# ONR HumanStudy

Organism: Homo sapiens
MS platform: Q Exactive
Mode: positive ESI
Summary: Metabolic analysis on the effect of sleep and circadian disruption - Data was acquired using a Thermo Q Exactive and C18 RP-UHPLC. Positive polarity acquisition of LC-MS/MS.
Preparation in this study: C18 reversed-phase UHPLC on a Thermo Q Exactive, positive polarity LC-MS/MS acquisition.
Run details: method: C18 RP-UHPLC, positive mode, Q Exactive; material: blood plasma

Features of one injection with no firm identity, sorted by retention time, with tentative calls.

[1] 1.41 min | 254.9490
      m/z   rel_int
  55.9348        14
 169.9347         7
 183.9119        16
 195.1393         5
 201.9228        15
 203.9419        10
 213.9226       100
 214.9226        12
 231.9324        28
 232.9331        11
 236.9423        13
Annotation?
Reads as inorganic or metal-containing ion. Confidence 0.80.

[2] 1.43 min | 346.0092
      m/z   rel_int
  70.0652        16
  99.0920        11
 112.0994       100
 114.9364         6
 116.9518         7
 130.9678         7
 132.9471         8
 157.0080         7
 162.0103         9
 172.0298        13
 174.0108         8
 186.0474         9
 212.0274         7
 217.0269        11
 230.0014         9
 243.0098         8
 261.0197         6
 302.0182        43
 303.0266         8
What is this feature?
Neutral losses: CO2 to 302.0182. Small ions: 99.0920 C5H11N2+, 70.0652 C4H8N+. Commonly read as 70.0652 (proline immonium), though other structures fit.

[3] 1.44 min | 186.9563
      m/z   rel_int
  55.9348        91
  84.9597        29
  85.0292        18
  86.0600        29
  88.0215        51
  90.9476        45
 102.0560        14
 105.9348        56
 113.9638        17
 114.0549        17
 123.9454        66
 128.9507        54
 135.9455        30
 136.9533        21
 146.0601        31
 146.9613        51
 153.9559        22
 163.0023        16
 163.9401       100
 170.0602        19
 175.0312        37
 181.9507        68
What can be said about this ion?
Reads as inorganic or metal-containing ion. Confidence 0.80.

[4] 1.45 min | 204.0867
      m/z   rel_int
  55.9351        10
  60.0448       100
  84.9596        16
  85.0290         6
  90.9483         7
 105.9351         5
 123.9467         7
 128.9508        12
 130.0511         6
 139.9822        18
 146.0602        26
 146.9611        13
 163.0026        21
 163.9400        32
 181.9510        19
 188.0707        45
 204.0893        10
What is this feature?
Best ion formula, uncertain: C8H14NO5+. Another ion of the same compound would help confirm this. Some main peaks are unassigned, so the spectrum may be mixed.

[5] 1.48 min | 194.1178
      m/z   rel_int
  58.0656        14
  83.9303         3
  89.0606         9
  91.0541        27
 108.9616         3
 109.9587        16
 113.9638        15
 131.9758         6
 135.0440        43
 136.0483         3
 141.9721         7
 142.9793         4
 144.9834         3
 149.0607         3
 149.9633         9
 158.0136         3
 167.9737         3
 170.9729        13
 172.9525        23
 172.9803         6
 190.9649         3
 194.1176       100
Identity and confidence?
Ion C11H16NO2+, likely [M+H]+ of C11H15NO2; structure open.

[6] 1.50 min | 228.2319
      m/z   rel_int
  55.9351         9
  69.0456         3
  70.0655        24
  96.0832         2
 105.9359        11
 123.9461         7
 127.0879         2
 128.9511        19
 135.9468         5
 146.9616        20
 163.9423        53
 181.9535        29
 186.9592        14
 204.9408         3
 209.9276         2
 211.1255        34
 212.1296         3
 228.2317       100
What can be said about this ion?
Reads as inorganic or metal-containing ion. This scan alone may not settle the call. Confidence 0.78.

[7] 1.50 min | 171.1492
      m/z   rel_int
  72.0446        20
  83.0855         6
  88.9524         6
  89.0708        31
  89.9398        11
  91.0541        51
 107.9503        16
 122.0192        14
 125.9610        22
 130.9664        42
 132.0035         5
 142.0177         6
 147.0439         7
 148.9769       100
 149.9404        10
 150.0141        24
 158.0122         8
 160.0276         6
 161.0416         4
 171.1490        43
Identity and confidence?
Composition C9H19N2O+; not identified further. Some main peaks are unassigned, so the spectrum may be mixed.

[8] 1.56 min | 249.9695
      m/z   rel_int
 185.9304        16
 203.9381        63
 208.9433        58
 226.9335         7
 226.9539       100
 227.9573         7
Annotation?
Reads as inorganic or metal-containing ion. Confidence 0.80.

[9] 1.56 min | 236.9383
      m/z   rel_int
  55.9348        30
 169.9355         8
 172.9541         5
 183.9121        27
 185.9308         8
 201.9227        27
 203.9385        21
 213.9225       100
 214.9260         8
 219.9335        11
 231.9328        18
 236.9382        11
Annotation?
Reads as inorganic or metal-containing ion. Confidence 0.80.

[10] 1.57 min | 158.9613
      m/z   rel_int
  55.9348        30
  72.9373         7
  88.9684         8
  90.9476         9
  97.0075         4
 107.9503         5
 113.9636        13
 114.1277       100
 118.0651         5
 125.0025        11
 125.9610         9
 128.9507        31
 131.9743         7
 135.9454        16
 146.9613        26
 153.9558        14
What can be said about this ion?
Reads as inorganic or metal-containing ion. Confidence 0.80.

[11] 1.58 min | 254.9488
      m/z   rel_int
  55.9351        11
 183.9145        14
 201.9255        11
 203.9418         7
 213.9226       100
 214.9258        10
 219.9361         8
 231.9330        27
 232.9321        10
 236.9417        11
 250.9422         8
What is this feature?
Reads as inorganic or metal-containing ion. Confidence 0.80.

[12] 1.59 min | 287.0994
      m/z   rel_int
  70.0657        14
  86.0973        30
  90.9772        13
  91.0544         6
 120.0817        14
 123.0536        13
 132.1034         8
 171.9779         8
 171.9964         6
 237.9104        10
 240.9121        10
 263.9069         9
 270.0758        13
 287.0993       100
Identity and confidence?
Tentatively Phenylacetylglutamine, NC(=O)CCC(NC(=O)Cc1ccccc1)C(=O)O (C13H16N2O4, [M+Na]+).

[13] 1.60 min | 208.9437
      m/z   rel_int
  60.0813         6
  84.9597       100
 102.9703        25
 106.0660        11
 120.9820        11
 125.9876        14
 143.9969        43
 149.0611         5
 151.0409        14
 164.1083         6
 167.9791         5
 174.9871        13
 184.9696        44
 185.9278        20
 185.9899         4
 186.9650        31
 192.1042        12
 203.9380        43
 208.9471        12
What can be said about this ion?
Reads as inorganic or metal-containing ion. Confidence 0.80.

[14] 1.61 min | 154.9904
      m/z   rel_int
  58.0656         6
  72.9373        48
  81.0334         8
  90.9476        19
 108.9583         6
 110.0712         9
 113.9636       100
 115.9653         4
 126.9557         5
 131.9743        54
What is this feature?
Reads as inorganic or metal-containing ion. Confidence 0.80.

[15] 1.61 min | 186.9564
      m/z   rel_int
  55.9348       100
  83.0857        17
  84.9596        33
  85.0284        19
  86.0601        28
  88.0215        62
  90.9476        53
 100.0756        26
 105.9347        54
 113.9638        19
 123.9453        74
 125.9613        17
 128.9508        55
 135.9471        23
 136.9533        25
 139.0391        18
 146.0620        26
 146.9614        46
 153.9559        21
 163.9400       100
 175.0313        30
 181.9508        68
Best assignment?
Reads as inorganic or metal-containing ion. Confidence 0.80.

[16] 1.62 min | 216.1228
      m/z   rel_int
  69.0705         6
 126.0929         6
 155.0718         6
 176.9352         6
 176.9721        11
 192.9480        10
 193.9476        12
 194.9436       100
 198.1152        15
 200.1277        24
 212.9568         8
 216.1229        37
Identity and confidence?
Composition C10H18NO4+; not identified further. This scan alone may not settle the call. Some main peaks are unassigned, so the spectrum may be mixed.

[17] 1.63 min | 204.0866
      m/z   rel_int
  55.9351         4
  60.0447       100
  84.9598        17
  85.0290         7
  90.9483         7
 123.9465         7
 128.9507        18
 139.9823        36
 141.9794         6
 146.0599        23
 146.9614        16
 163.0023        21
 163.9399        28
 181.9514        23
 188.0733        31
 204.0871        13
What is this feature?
Best ion formula, uncertain: C8H14NO5+. The call may need more than this one scan. Some main peaks are unassigned, so the spectrum may be mixed.

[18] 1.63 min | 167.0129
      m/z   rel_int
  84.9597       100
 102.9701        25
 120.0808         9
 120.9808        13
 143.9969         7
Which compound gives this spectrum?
Reads as inorganic or metal-containing ion. Confidence 0.80.

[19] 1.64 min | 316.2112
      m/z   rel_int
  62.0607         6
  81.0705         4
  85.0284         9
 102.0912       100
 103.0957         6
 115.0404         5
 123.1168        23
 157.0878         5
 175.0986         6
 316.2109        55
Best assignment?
Ion C16H30NO5+, likely [M+H]+ of C16H29NO5; structure open. Likely class: Fatty Acyls. Confidence 0.89.
Assigned peaks: 62.0607 = C2H8NO+; 81.0705 = C6H9+; 85.0284 = C4H5O2+; 102.0912 = C5H12NO+; 123.1168 = C9H15+ (C7H15NO5 lost); 316.2109 = precursor
Chance of each structure for C16H29NO5 [M+H]+: COC(=O)CCC(=O)OCCN1C(C)(C)CC(O)CC1(C)C, p=11%; CC1(C)CC(OC(=O)CCCC(=O)O)CC(C)(C)N1CCO (in silico), p=3%; COC(=O)CCC(=O)OC1CC(C)(C)N(CCO)C(C)(C)C1 (in silico), p=3%; something else, p=83%

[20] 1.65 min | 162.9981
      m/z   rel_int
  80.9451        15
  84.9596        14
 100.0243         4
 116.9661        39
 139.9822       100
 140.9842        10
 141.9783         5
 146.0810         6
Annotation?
Reads as inorganic or metal-containing ion. Confidence 0.80.

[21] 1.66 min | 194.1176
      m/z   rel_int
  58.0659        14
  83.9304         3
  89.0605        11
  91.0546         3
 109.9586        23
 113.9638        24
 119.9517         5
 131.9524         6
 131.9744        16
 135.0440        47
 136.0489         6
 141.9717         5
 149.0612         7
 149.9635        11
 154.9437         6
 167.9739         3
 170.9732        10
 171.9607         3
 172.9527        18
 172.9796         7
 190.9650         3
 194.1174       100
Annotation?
Best ion formula, uncertain: C11H16NO2+.

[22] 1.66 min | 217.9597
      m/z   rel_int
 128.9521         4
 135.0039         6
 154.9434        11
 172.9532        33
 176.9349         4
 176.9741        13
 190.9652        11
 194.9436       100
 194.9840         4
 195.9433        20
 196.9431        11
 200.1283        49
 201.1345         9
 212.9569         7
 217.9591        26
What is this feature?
Reads as inorganic or metal-containing ion. Confidence 0.80.
